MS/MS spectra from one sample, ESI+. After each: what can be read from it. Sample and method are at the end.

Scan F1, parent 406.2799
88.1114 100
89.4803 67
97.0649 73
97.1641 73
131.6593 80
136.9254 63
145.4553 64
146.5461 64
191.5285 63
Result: Ion formula probably C20H40NO7+. A better scan would help confirm this. Some main peaks are unassigned, so the spectrum may be mixed. The spectrum may be mixed. Observed at 5.2 min. Energy setting: 30.

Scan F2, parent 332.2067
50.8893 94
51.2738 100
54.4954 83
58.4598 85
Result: Ion formula probably C16H30NO6+. A better scan would help confirm this. Some main peaks are unassigned, so the spectrum may be mixed. Observed at 5.2 min. Energy setting: 30.

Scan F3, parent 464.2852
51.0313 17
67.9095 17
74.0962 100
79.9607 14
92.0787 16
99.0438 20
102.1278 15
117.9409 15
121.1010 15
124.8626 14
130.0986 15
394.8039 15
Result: Ion formula probably C22H42NO9+. Another ion of the same compound would help confirm this. Estimated probability 0.73. Observed at 5.2 min. Energy setting: 30.
Fragment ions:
74.0962 = C4H12N+
99.0438 = C5H7O2+
102.1278 = C6H16N+
121.1010 = C9H13+

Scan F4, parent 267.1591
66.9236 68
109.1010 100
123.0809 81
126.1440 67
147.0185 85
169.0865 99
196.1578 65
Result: Ion formula C15H23O4+; adduct and structure open. A better scan would help confirm this. Some main peaks are unassigned, so the spectrum may be mixed. Observed at 5.2 min. Energy setting: 30.

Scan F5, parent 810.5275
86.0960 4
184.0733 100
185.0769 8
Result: Ion formula probably C42H78NNaO10P+. Another ion of the same compound would help confirm this. Estimated probability 0.75. The spectrum may be mixed. Observed at 5.2 min. Energy setting: 30.
Fragment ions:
86.0960 = C5H12N+

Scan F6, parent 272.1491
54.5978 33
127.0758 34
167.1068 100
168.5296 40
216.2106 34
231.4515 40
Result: Ion formula probably C13H22NO5+. Some main peaks are unassigned, so the spectrum may be mixed. Observed at 5.2 min. Energy setting: 30.

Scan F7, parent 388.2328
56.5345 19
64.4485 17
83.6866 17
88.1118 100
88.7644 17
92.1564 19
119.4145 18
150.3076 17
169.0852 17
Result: Ion formula probably C19H34NO7+. A better scan would help confirm this. Some main peaks are unassigned, so the spectrum may be mixed. The spectrum may be mixed. Observed at 5.2 min. Energy setting: 30.

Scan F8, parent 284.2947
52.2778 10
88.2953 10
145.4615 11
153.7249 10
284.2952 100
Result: Ion formula probably C18H38NO+. A better scan would help confirm this. Observed at 5.2 min. Energy setting: 30.

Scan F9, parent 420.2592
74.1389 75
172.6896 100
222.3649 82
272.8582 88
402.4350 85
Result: Ion formula probably C20H38NO8+. A better scan would help confirm this. Some main peaks are unassigned, so the spectrum may be mixed. Observed at 5.2 min. Energy setting: 30.

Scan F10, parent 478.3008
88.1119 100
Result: Formula candidates: C23H44NO9+ (48% of fragment height). Small ions: 88.1119 C5H14N+. The spectrum may be mixed. Observed at 5.2 min. Energy setting: 30.

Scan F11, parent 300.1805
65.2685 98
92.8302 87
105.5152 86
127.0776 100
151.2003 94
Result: Ion formula probably C15H26NO5+. A better scan would help confirm this. Some main peaks are unassigned, so the spectrum may be mixed. Observed at 5.2 min. Energy setting: 30.

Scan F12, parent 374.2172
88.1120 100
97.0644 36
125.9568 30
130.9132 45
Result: Ion formula probably C18H32NO7+. Estimated probability 0.52. The spectrum may be mixed. Observed at 5.2 min. Energy setting: 30.
Fragment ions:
88.1120 = C5H14N+
97.0644 = C6H9O+

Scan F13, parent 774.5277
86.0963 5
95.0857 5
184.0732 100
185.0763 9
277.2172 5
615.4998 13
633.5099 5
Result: Ion formula probably C41H77NO10P+. Estimated probability 0.59. Observed at 5.2 min. Energy setting: 30.
Fragment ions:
86.0963 = C5H12N+
95.0857 = C7H11+
184.0732 = C5H15NO4P+

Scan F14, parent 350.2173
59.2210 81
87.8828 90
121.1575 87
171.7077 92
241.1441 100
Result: Ion formula probably C16H32NO7+. Another ion of the same compound would help confirm this. Some main peaks are unassigned, so the spectrum may be mixed. Observed at 5.4 min. Energy setting: 30.

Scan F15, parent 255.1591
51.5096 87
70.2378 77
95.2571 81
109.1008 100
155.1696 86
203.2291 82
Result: Ion formula probably C14H23O4+. A better scan would help confirm this. Some main peaks are unassigned, so the spectrum may be mixed. The spectrum may be mixed. Observed at 5.4 min. Energy setting: 30.

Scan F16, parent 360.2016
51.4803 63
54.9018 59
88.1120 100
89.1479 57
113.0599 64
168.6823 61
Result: Ion formula probably C17H30NO7+. A better scan would help confirm this. Some main peaks are unassigned, so the spectrum may be mixed. The spectrum may be mixed. Observed at 5.4 min. Energy setting: 30.

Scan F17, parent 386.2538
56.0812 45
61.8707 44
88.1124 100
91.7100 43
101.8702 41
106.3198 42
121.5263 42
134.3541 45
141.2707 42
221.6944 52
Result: Ion formula probably C20H36NO6+. Some main peaks are unassigned, so the spectrum may be mixed. The spectrum may be mixed. Observed at 5.4 min. Energy setting: 30.

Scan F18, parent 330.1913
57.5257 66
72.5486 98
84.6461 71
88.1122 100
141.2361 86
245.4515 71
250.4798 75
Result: Ion formula probably C16H28NO6+. A better scan would help confirm this. Some main peaks are unassigned, so the spectrum may be mixed. The spectrum may be mixed. Observed at 5.4 min. Energy setting: 30.

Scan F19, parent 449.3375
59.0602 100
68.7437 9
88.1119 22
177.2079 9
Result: Ion formula probably C26H45N2O4+. A better scan would help confirm this. Estimated probability 0.86. Observed at 5.4 min. Energy setting: 30.
Fragment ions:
59.0602 = C2H7N2+
88.1119 = C5H14N+

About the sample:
Sample origin: Caenorhabditis elegans
Acquired on: Thermo Orbitrap ID-X Tribrid
Sample: medium: NGM plates with OP50, 51 mM NaCl; genotype: wild type; time: day 1 adult; method: positive mode lipidomics, C18; material: whole worms (day 1 adults); chromatography: Reversed phase; Thermo Accucore Vanquish C18+ UHPLC (100 x 2.1mm, 1.5um)
Study: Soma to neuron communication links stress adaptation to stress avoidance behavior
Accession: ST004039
